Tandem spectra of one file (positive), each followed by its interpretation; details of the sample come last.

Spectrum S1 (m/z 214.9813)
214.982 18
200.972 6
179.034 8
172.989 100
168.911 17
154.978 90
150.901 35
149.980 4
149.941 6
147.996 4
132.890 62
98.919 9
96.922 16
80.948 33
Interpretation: Reads as inorganic or metal-containing ion. Confidence 0.80. Retention time: 0.3 min.

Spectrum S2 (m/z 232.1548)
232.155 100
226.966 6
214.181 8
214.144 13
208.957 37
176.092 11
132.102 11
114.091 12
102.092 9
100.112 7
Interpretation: Composition C11H22NO4+; not identified further. Another ion of the same compound would help confirm this. Confidence 0.91. Retention time: 0.5 min.
Annotated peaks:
  100.112: C6H14N+
  102.092: C5H12NO+
  114.091: C6H12NO+
  132.102: C6H14NO2+
  176.092: C7H14NO4+ (C4H8 lost)
  214.144: C11H20NO3+ (H2O lost)
  232.155: precursor

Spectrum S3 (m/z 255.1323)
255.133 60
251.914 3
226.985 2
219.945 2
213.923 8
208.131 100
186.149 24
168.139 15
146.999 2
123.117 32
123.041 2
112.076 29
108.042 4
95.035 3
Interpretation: Fragments with one fitting formula: 168.139 C10H18NO+, 123.117 C9H15+, 112.076 C6H10NO+. No formula scored well. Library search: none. Retention time: 2.3 min.

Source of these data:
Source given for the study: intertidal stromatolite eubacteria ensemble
Acquired on: Q Exactive
Preparation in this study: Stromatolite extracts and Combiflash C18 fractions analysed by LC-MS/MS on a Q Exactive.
Setting: intertidal pool
Study: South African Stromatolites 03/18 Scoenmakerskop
